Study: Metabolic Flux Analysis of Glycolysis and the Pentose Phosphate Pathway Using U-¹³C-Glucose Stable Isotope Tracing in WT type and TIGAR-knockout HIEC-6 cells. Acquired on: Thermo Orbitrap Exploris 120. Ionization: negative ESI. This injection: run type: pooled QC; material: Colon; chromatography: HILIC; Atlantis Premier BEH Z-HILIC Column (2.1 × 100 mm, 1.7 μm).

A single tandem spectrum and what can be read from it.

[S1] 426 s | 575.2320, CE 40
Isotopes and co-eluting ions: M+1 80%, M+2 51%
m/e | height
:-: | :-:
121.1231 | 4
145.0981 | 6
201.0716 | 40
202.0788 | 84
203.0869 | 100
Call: Small ions: 145.0981 C6H13N2O2-.
